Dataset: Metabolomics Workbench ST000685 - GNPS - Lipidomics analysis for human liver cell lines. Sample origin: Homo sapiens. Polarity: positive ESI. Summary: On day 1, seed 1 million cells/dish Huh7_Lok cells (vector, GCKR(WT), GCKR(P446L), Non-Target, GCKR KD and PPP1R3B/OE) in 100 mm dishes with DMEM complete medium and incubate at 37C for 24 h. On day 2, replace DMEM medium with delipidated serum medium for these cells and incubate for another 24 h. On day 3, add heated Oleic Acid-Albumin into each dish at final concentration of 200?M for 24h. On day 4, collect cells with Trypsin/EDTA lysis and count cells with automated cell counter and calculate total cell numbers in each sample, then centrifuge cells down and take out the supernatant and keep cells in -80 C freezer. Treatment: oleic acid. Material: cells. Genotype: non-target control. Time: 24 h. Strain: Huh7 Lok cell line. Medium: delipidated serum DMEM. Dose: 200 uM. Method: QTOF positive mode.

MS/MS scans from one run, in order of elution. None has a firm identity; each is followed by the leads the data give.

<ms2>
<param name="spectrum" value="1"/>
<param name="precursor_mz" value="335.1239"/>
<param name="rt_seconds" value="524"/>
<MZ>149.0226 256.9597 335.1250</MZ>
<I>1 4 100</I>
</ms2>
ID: Ion formula probably C19H20NaO4+. This ion alone may not settle the call.

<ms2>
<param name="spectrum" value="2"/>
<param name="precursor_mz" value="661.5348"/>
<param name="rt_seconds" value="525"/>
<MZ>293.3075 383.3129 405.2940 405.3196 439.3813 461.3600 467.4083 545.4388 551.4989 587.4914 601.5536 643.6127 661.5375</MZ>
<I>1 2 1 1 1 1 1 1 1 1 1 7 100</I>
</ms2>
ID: Ion formula probably C39H74NaO6+. This ion alone may not settle the call.

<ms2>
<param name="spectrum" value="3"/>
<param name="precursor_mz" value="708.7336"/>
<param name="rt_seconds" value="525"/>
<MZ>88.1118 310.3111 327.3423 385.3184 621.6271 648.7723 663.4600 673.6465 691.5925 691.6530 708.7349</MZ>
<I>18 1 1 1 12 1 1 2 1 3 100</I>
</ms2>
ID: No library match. Candidate ion formulas, none certain: C45H94N3O2+ (56% of fragment height). Fragments with one fitting formula: 88.1118 C5H14N+.

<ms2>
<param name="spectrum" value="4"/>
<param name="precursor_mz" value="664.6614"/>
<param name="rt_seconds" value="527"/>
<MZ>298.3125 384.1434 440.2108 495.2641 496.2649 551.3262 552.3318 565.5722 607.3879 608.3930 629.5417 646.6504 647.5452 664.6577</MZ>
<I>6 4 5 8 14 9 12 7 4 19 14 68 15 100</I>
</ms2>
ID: The ion is C43H86NO3+. A better scan would help confirm this.

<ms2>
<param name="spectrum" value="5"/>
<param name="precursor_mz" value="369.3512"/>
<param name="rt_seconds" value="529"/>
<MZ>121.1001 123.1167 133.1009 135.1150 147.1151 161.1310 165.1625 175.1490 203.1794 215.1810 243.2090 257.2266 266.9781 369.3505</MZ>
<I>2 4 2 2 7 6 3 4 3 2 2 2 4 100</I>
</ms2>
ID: The ion is C27H45+.

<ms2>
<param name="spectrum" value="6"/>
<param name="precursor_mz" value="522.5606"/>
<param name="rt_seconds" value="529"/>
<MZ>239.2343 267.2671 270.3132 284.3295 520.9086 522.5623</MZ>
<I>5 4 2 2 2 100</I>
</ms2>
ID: Ion formula probably C35H72NO+.
Ranked candidates for C35H71NO [M+H]+: N-octadecylheptadecanamide, CCCCCCCCCCCCCCCCCCNC(=O)CCCCCCCCCCCCCCCC, p=0.11; 2-(nonadecan-3-ylamino)hexadec-1-en-3-ol, C=C(NC(CC)CCCCCCCCCCCCCCCC)C(O)CCCCCCCCCCCCC, p=0.04; N-heptadecyloctadecanamide, CCCCCCCCCCCCCCCCCNC(=O)CCCCCCCCCCCCCCCCC, p=0.03; none of these, p=0.82
Assigned peaks: 267.2671 C18H35O+; 270.3132 C18H40N+; 284.3295 C19H42N+; 522.5623 C35H72NO+ precursor

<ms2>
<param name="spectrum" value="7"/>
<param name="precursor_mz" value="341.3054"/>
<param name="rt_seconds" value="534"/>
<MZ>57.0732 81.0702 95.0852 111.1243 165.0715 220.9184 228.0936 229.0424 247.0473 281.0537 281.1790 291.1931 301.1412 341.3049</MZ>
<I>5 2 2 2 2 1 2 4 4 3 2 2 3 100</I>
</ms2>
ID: Ion formula probably C21H41O3+.

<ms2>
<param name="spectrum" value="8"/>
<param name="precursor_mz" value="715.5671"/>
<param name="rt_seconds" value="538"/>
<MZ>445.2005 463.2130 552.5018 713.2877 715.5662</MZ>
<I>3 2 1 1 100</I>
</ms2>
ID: Ion formula probably C43H80KO5+. This ion alone may not settle the call.

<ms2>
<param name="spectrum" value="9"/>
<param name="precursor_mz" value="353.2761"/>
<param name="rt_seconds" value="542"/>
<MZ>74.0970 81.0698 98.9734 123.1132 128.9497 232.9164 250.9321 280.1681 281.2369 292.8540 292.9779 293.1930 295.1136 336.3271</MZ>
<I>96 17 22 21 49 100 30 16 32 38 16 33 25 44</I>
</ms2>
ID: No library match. No formula scored well. Fragments with one fitting formula: 81.0698 C6H9+, 74.0970 C4H12N+.

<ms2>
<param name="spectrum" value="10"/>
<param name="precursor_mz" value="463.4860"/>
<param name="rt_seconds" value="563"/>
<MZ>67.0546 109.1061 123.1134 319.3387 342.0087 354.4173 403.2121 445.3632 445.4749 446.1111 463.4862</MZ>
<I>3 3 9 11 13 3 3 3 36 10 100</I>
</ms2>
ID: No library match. No formula scored well. Mass differences fit H2O to 445.4749. Fragments with one fitting formula: 67.0546 C5H7+.

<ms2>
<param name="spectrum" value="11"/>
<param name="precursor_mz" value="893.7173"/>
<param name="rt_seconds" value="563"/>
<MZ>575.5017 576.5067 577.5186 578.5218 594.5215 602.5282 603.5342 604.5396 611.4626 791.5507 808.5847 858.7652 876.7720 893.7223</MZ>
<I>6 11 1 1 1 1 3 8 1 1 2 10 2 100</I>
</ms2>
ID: Ion formula probably C55H98NaO7+.
Assigned peaks: 577.5186 C37H69O4+; 602.5282 C39H70O4+•; 603.5342 C39H71O4+; 893.7223 C55H98NaO7+ precursor

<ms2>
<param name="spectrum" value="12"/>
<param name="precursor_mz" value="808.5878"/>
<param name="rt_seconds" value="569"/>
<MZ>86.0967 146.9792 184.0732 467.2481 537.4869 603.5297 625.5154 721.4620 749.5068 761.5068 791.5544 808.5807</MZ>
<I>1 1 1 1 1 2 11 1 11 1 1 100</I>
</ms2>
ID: Ion formula probably C44H84NNaO8P+. Class: Glycerophospholipids.
Assigned peaks: 86.0967 C5H12N+; 749.5068 C41H75NaO8P+ loss of C3H9N; 791.5544 C44H81NaO8P+ loss of NH3; 808.5807 C44H84NNaO8P+ precursor

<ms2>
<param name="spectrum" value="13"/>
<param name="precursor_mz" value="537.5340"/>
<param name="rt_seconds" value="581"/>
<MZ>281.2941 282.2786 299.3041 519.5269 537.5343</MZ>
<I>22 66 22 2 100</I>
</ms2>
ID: Tentatively N-[2-(hexadecanoylamino)ethyl]hexadecanamide, CCCCCCCCCCCCCCCC(=O)NCCNC(=O)CCCCCCCCCCCCCCC or a related isomer (C34H68N2O2, [M+H]+). Class: Fatty Acyls.
Ranked candidates for C34H68N2O2 [M+H]+: N-[2-(hexadecanoylamino)ethyl]hexadecanamide, CCCCCCCCCCCCCCCC(=O)NCCNC(=O)CCCCCCCCCCCCCCC, p=0.42; 2-hexyl-N-[2-(2-hexyldecanoylamino)ethyl]decanamide, CCCCCCCCC(CCCCCC)C(=O)NCCNC(=O)C(CCCCCC)CCCCCCCC, p=0.04; none of these, p=0.54
Assigned peaks: 281.2941 C18H37N2+; 282.2786 C18H36NO+; 299.3041 C18H39N2O+; 537.5343 C34H69N2O2+ precursor

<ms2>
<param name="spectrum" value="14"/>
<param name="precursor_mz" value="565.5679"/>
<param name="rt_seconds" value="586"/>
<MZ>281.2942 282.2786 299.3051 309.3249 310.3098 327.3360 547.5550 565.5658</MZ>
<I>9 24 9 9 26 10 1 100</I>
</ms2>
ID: Tentatively N-[2-(hexadecanoylamino)ethyl]octadecanamide, CCCCCCCCCCCCCCCCCC(=O)NCCNC(=O)CCCCCCCCCCCCCCC or a related isomer (C36H72N2O2, [M+H]+). Class: Fatty Acyls.
Ranked candidates for C36H72N2O2 [M+H]+: N-[2-(hexadecanoylamino)ethyl]octadecanamide, CCCCCCCCCCCCCCCCCC(=O)NCCNC(=O)CCCCCCCCCCCCCCC, p=0.43; none of these, p=0.57
Assigned peaks: 281.2942 C18H37N2+; 282.2786 C18H36NO+; 299.3051 C18H39N2O+; 309.3249 C20H41N2+; 310.3098 C20H40NO+; 327.3360 C20H43N2O+; 547.5550 C36H71N2O+ loss of H2O; 565.5658 C36H73N2O2+ precursor

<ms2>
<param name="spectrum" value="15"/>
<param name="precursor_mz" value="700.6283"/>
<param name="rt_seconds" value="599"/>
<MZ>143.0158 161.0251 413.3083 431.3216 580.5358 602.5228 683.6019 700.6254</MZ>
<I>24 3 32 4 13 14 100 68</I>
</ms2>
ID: Tentatively octadecyl 3-(3-octadecoxy-3-oxopropyl)sulfanylpropanoate, CCCCCCCCCCCCCCCCCCOC(=O)CCSCCC(=O)OCCCCCCCCCCCCCCCCCC or a related isomer (C42H82O4S, [M+NH4]+).
Ranked candidates for C42H82O4S [M+NH4]+: octadecyl 3-(3-octadecoxy-3-oxopropyl)sulfanylpropanoate, CCCCCCCCCCCCCCCCCCOC(=O)CCSCCC(=O)OCCCCCCCCCCCCCCCCCC, p=0.52; CC(C)CCCCCCCCCCCCCCCOC(=O)CCSCCC(=O)OCCCCCCCCCCCCCCCC(C)C, p=0.11; none of these, p=0.37
Assigned peaks: 143.0158 C6H7O2S+; 683.6019 C42H83O4S+ loss of NH3; 700.6254 C42H86NO4S+ precursor

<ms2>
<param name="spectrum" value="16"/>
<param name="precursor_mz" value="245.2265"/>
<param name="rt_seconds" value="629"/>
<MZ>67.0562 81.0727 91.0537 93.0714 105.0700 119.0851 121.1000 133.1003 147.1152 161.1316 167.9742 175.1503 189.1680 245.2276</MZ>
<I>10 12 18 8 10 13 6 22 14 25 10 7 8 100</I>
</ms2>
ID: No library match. Candidate ion formulas, none certain: C18H29+ (49% of fragment height). Assuming C18H29+: main product ions: 161.1316 C12H17+, 147.1152 C11H15+, 133.1003 C10H13+, 121.1000 C9H13+, 119.0851 C9H11+, 105.0700 C8H9+, 91.0537 C7H7+.

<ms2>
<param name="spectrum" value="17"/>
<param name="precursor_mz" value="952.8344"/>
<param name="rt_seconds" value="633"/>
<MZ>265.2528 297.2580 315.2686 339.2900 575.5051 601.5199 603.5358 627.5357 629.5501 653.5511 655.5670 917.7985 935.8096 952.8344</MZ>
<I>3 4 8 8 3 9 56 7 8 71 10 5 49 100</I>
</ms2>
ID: The ion is C61H110NO6+. Class: Glycerolipids. A better scan would help confirm this.
Assigned peaks: 265.2528 C18H33O+; 297.2580 C22H33+; 315.2686 C22H35O+; 601.5199 C39H69O4+; 627.5357 C41H71O4+; 629.5501 C41H73O4+; 653.5511 C43H73O4+; 655.5670 C43H75O4+; 952.8344 C61H110NO6+ precursor

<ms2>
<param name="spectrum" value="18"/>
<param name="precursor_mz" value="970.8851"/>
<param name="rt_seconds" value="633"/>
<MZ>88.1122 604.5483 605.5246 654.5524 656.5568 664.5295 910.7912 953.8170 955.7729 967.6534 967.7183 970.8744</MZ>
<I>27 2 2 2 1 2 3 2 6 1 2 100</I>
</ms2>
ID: Ion formula probably C62H116NO6+.
Assigned peaks: 604.5483 C35H74NO6+; 656.5568 C42H74NO4+; 970.8744 C62H116NO6+ precursor

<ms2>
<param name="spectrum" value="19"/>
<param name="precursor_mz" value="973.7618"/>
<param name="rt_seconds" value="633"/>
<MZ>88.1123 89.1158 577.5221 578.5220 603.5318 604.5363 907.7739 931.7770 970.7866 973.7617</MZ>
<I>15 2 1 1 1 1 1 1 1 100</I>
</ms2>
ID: Ion formula probably C61H106KO6+. This ion alone may not settle the call.

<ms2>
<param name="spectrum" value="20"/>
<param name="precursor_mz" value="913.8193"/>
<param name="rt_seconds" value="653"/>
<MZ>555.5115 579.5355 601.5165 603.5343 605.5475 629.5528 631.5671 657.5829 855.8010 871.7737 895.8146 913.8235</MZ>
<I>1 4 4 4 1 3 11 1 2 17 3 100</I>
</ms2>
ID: Ion formula probably C59H109O6+.
Assigned peaks: 579.5355 C37H71O4+; 601.5165 C39H69O4+; 603.5343 C39H71O4+; 605.5475 C39H73O4+; 631.5671 C41H75O4+; 657.5829 C43H77O4+; 871.7737 C56H103O6+ loss of C3H6; 913.8235 C59H109O6+ precursor

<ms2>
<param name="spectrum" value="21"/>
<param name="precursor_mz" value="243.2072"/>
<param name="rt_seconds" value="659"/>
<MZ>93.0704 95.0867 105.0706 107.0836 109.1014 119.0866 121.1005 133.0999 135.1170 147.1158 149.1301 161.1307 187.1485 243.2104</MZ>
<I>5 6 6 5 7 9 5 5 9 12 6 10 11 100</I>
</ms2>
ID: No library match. No formula scored well. Fragments with one fitting formula: 135.1170 C10H15+, 121.1005 C9H13+, 109.1014 C8H13+, 93.0704 C7H9+.

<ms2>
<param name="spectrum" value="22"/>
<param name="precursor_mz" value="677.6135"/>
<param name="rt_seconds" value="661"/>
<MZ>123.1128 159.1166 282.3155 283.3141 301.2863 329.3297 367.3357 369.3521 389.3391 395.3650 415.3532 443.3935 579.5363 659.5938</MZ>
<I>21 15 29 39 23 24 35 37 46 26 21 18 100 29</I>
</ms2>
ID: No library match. No formula scored well. Fragments with one fitting formula: 159.1166 C12H15+.

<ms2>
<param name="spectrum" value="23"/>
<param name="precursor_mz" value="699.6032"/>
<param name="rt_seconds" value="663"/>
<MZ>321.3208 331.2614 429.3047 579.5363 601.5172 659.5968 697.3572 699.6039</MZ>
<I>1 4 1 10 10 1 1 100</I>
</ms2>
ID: Reads as inorganic or metal-containing ion.

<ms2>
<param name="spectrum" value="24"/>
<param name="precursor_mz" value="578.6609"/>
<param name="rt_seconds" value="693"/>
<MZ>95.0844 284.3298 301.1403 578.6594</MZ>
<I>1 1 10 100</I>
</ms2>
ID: Ion formula probably C40H84N+.
